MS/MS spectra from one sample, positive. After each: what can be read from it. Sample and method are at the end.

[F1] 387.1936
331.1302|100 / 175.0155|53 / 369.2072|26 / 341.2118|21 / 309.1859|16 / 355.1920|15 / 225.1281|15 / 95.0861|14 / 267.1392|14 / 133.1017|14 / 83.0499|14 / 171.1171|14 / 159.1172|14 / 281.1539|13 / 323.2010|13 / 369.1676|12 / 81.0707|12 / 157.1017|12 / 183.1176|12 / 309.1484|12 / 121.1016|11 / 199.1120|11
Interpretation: Ion C21H32KO4+, likely [M+K]+ of C21H32O4; structure open. A better scan would help confirm this. RT = 9.6 min.
Annotated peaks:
  81.0707: C6H9+
  83.0499: C5H7O+
  95.0861: C7H11+
  121.1016: C9H13+
  133.1017: C10H13+
  159.1172: C12H15+
  171.1171: C13H15+
  175.0155: C8H8KO2+
  183.1176: C14H15+
  199.1120: C14H15O+
  331.1302: C17H24KO4+ (C4H8 lost)

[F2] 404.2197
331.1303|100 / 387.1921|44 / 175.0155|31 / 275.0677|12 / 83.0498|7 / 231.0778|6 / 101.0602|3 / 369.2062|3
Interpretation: Likely metal adduct ion. RT = 9.6 min

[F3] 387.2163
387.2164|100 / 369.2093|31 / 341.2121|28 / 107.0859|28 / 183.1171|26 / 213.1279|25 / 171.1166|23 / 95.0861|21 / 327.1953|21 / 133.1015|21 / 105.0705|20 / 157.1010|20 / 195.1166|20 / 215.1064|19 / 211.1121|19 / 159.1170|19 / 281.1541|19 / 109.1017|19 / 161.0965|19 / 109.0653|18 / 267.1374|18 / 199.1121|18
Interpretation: Composition C23H31O5+; not identified further. RT = 9.7 min.
Annotated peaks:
  95.0861: C7H11+
  105.0705: C8H9+
  107.0859: C8H11+
  109.0653: C7H9O+
  109.1017: C8H13+
  133.1015: C10H13+
  159.1170: C12H15+
  161.0965: C11H13O+
  171.1166: C13H15+
  183.1171: C14H15+
  195.1166: C15H15+
  199.1121: C14H15O+
  211.1121: C15H15O+
  213.1279: C15H17O+
  215.1064: C14H15O2+
  281.1541: C19H21O2+
  327.1953: C21H27O3+ (C2H4O2 lost)
  341.2121: C22H29O3+ (CH2O2 lost)
  387.2164: C23H31O5+ (precursor)

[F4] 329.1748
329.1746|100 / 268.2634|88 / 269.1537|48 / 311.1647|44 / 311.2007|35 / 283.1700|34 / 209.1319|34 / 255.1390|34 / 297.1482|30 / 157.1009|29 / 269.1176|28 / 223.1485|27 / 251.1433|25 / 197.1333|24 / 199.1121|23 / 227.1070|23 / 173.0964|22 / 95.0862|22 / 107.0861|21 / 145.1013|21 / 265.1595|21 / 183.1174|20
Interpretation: Composition C20H25O4+; not identified further. RT = 9.9 min.
Annotated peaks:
  95.0862: C7H11+
  107.0861: C8H11+
  145.1013: C11H13+
  183.1174: C14H15+
  197.1333: C15H17+
  199.1121: C14H15O+
  223.1485: C17H19+
  227.1070: C15H15O2+
  251.1433: C18H19O+ (C2H6O3 lost)
  255.1390: C17H19O2+ (C3H6O2 lost)
  265.1595: C19H21O+ (CH2O2 + H2O lost)
  269.1176: C17H17O3+ (C3H8O lost)
  269.1537: C18H21O2+ (C2H4O2 lost)
  283.1700: C19H23O2+ (CH2O2 lost)
  297.1482: C19H21O3+ (CH4O lost)
  311.1647: C20H23O3+ (H2O lost)
  329.1746: C20H25O4+ (precursor)

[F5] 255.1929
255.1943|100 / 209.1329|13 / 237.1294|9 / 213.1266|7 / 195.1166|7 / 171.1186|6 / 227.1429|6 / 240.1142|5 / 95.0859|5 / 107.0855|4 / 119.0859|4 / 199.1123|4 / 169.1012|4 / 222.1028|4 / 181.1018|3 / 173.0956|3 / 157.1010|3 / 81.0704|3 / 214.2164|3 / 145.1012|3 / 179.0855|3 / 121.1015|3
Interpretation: Ion formula probably C13H28NaO3+. Another ion of the same compound would help confirm this. RT = 10.0 min

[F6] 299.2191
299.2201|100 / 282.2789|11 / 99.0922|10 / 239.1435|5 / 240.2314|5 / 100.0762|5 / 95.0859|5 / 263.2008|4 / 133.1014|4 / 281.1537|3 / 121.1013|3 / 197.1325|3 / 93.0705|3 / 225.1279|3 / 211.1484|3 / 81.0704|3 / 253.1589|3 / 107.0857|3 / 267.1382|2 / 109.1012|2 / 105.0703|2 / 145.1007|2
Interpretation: Composition C15H32NaO4+; not identified further. Another ion of the same compound would help confirm this. RT = 10.0 min

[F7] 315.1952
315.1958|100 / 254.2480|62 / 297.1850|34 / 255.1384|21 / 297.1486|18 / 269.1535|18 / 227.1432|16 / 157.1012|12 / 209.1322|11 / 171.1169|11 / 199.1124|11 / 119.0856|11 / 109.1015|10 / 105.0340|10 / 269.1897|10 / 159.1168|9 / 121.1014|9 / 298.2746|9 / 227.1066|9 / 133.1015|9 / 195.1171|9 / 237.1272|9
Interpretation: Composition C20H27O3+; not identified further. RT = 9.4 min.
Annotated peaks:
  105.0340: C7H5O+
  109.1015: C8H13+
  119.0856: C9H11+
  121.1014: C9H13+
  133.1015: C10H13+
  159.1168: C12H15+
  171.1169: C13H15+
  195.1171: C15H15+
  199.1124: C14H15O+
  209.1322: C16H17+
  227.1066: C15H15O2+ (C5H12O lost)
  227.1432: C16H19O+ (C4H8O2 lost)
  237.1272: C17H17O+ (C3H10O2 lost)
  255.1384: C17H19O2+ (C3H8O lost)
  269.1535: C18H21O2+ (C2H6O lost)
  269.1897: C19H25O+ (CH2O2 lost)
  297.1850: C20H25O2+ (H2O lost)
  315.1958: C20H27O3+ (precursor)

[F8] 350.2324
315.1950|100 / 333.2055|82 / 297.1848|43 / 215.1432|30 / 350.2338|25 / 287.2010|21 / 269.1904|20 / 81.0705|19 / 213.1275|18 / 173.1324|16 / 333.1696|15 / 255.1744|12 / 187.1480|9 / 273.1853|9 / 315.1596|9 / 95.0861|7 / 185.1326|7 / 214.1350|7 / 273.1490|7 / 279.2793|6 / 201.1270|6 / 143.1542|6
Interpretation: Ion C20H32NO4+, likely [M+NH4]+ of C20H28O4; structure open. RT = 9.5 min

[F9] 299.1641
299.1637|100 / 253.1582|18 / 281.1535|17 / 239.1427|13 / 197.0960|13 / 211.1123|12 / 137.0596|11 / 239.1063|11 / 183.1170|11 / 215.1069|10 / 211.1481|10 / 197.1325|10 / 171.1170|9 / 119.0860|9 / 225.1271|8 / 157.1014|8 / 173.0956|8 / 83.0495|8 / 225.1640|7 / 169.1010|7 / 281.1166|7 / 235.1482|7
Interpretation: Composition C19H23O3+; not identified further. RT = 9.5 min.
Annotated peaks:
  83.0495: C5H7O+
  119.0860: C9H11+
  137.0596: C8H9O2+
  169.1010: C13H13+
  171.1170: C13H15+
  183.1170: C14H15+
  197.0960: C14H13O+
  197.1325: C15H17+
  211.1123: C15H15O+ (C4H8O2 lost)
  211.1481: C16H19+ (C3H4O3 lost)
  215.1069: C14H15O2+ (C5H8O lost)
  225.1271: C16H17O+ (C3H6O2 lost)
  225.1640: C17H21+ (C2H2O3 lost)
  235.1482: C18H19+ (CH2O2 + H2O lost)
  239.1063: C16H15O2+ (C3H8O lost)
  239.1427: C17H19O+ (C2H4O2 lost)
  281.1535: C19H21O2+ (H2O lost)
  299.1637: C19H23O3+ (precursor)

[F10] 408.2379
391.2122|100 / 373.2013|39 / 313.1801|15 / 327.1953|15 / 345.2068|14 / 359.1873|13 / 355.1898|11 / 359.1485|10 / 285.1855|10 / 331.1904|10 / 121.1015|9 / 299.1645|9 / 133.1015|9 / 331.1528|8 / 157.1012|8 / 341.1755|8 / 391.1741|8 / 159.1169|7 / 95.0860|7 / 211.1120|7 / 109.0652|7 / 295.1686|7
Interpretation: Tentatively COc1c(C(C)C)c(O)c(O)c2c1C(OC)C1OC(=O)C23CCCC(C)(C)C13 or a related isomer (C22H30O6, [M+NH4]+). RT = 9.6 min.
Annotated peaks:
  95.0860: C7H11+
  109.0652: C7H9O+
  121.1015: C9H13+
  133.1015: C10H13+
  159.1169: C12H15+
  211.1120: C15H15O+
  285.1855: C19H25O2+
  299.1645: C19H23O3+
  313.1801: C20H25O3+ (C2H9NO3 lost)
  327.1953: C21H27O3+ (CH7NO3 lost)
  331.1904: C20H27O4+ (C2H7NO2 lost)
  341.1755: C21H25O4+ (CH9NO2 lost)
  345.2068: C21H29O4+ (CH5NO2 lost)
  359.1873: C21H27O5+ (CH7NO lost)
  373.2013: C22H29O5+ (H2O + NH3 lost)
  391.2122: C22H31O6+ (NH3 lost)

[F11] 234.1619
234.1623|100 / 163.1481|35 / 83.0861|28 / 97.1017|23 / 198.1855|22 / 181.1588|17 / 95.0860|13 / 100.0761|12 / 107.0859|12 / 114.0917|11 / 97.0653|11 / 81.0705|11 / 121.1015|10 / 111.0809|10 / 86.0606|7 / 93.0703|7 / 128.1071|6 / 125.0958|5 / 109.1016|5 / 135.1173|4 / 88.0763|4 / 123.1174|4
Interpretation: Ion formula probably C12H25ClNO+. RT = 9.8 min.
Annotated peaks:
  81.0705: C6H9+
  83.0861: C6H11+
  86.0606: C4H8NO+
  88.0763: C4H10NO+
  93.0703: C7H9+
  95.0860: C7H11+
  97.0653: C6H9O+
  97.1017: C7H13+
  100.0761: C5H10NO+
  107.0859: C8H11+
  109.1016: C8H13+
  111.0809: C7H11O+
  114.0917: C6H12NO+
  121.1015: C9H13+
  123.1174: C9H15+
  125.0958: C8H13O+
  128.1071: C7H14NO+
  198.1855: C12H24NO+ (HCl lost)
  234.1623: C12H25ClNO+ (precursor)

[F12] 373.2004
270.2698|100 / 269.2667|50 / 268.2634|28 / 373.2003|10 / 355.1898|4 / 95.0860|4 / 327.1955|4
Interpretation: Ion formula probably C22H29O5+. Much of the strong signal is not assigned to this ion. RT = 9.6 min

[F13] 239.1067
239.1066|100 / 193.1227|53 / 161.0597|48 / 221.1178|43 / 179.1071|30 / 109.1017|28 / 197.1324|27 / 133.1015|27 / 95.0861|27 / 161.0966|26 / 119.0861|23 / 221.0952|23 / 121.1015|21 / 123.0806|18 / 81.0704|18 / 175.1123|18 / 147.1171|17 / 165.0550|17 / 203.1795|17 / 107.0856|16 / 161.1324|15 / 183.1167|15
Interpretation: Ion formula probably C16H15O2+. RT = 9.9 min

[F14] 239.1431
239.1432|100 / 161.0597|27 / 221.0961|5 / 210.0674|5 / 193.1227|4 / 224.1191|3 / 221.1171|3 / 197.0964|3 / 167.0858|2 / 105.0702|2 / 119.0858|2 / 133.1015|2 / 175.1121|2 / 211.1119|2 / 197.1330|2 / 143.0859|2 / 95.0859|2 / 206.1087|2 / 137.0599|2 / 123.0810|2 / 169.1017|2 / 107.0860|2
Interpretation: Ion formula probably C17H19O+. A better scan would help confirm this. RT = 9.9 min

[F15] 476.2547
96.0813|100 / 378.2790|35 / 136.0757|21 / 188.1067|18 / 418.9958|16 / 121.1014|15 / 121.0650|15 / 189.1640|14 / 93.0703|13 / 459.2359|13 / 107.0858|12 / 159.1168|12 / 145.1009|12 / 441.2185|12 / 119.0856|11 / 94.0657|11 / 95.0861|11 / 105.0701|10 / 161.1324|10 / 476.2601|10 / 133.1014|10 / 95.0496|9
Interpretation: Mass differences fit H2O + NH3 to 441.2185, H3PO4 to 378.2790. Small ions: 161.1324 C12H17+, 159.1168 C12H15+, 145.1009 C11H13+, 136.0757 C8H10NO+, 133.1014 C10H13+, 121.1014 C9H13+, 121.0650 C8H9O+, 119.0856 C9H11+, 107.0858 C8H11+, 105.0701 C8H9+, 96.0813 C6H10N+, 95.0861 C7H11+, 95.0496 C6H7O+, 94.0657 C6H8N+, 93.0703 C7H9+. Formula: undetermined. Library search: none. RT = 9.5 min

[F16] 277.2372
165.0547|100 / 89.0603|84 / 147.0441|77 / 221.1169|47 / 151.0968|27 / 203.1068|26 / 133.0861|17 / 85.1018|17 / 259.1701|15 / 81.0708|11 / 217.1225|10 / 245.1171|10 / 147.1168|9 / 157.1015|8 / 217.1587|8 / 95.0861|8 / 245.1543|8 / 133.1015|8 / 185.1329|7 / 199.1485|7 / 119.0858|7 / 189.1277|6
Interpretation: Composition C15H33O4+; not identified further. RT = 10.0 min

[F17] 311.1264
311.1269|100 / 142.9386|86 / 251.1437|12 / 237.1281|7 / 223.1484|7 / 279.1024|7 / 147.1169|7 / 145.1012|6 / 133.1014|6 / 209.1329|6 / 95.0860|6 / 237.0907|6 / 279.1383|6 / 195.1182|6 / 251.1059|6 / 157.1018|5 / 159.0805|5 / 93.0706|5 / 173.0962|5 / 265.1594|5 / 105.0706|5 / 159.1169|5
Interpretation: Ion formula probably C19H19O4+. May be an in-source fragment. RT = 9.9 min

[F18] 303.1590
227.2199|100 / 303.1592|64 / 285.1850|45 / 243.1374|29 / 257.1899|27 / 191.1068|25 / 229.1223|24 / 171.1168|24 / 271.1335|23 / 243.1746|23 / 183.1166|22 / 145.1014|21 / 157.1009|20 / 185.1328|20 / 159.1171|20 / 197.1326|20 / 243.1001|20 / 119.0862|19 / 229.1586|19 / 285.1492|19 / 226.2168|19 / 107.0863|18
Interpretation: Ion formula probably C18H23O4+. RT = 10.0 min.
Annotated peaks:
  107.0863: C8H11+
  119.0862: C9H11+
  145.1014: C11H13+
  159.1171: C12H15+
  171.1168: C13H15+
  183.1166: C14H15+
  185.1328: C14H17+
  191.1068: C12H15O2+
  197.1326: C15H17+
  229.1223: C15H17O2+ (C3H6O2 lost)
  229.1586: C16H21O+ (C2H2O3 lost)
  271.1335: C17H19O3+ (CH4O lost)
  285.1492: C18H21O3+ (H2O lost)
  303.1592: C18H23O4+ (precursor)

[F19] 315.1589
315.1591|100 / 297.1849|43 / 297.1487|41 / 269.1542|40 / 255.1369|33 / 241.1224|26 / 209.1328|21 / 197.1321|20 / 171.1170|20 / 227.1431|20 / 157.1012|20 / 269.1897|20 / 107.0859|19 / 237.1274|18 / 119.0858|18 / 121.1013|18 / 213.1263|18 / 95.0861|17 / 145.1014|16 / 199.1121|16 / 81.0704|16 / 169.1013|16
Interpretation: Composition C19H23O4+; not identified further. RT = 9.6 min.
Annotated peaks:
  81.0704: C6H9+
  95.0861: C7H11+
  107.0859: C8H11+
  119.0858: C9H11+
  121.1013: C9H13+
  145.1014: C11H13+
  169.1013: C13H13+
  171.1170: C13H15+
  197.1321: C15H17+
  199.1121: C14H15O+
  209.1328: C16H17+
  227.1431: C16H19O+ (C3H4O3 lost)
  237.1274: C17H17O+ (C2H6O3 lost)
  241.1224: C16H17O2+ (C3H6O2 lost)
  269.1542: C18H21O2+ (CH2O2 lost)
  297.1487: C19H21O3+ (H2O lost)
  315.1591: C19H23O4+ (precursor)

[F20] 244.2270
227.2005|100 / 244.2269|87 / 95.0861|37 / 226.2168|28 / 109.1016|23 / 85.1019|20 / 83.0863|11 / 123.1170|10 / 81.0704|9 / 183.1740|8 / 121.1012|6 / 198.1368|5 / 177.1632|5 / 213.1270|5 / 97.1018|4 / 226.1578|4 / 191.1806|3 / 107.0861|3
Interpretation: Tentatively N-lauroylethanolamine, CCCCCCCCCCCC(=O)NCCO or a related isomer (C14H29NO2, [M+H]+). RT = 9.8 min.
Structure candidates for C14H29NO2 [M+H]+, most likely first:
  N-lauroylethanolamine, CCCCCCCCCCCC(=O)NCCO: 51%
  N-(3-hydroxypropyl)undecanamide, CCCCCCCCCCC(=O)NCCCO: 11%
  2-aminoethyl dodecanoate, CCCCCCCCCCCC(=O)OCCN: 5%
  none of these: 33%
Annotated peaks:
  81.0704: C6H9+
  83.0863: C6H11+
  85.1019: C6H13+
  95.0861: C7H11+
  97.1018: C7H13+
  109.1016: C8H13+
  121.1012: C9H13+
  123.1170: C9H15+
  183.1740: C12H23O+ (C2H7NO lost)
  226.2168: C14H28NO+ (H2O lost)
  227.2005: C14H27O2+ (NH3 lost)
  244.2269: C14H30NO2+ (precursor)

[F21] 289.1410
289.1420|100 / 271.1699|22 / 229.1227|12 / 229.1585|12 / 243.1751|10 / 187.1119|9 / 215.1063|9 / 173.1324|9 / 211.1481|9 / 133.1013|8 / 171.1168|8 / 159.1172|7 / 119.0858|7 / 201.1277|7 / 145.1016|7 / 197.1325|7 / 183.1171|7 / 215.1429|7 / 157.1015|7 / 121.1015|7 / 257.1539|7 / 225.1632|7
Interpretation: Ion C15H22NaO4+, likely [M+Na]+ of C15H22O4; structure open. RT = 10.0 min.
Annotated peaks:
  119.0858: C9H11+
  121.1015: C9H13+
  133.1013: C10H13+
  145.1016: C11H13+
  159.1172: C12H15+
  171.1168: C13H15+
  173.1324: C13H17+
  183.1171: C14H15+
  187.1119: C13H15O+
  197.1325: C15H17+ (H5NaO4 lost)
  201.1277: C14H17O+ (CH5NaO3 lost)
  215.1063: C14H15O2+ (CH7NaO2 lost)
  215.1429: C15H19O+ (H3NaO3 lost)
  229.1227: C15H17O2+ (H5NaO2 lost)
  289.1420: C15H22NaO4+ (precursor)

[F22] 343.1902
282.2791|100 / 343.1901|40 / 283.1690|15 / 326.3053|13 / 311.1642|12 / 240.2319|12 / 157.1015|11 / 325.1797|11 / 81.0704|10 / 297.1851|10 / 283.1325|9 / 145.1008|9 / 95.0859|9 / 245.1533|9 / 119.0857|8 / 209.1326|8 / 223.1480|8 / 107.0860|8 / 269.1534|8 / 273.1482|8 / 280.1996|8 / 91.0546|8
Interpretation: Composition C21H27O4+; not identified further. RT = 10.0 min

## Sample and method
Source given for the study: environmental samples
Acquired on: Q Exactive
Preparation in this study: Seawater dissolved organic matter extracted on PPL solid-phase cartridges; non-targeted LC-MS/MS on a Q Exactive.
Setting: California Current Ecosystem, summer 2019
Extract: PPL solid-phase extraction
Material: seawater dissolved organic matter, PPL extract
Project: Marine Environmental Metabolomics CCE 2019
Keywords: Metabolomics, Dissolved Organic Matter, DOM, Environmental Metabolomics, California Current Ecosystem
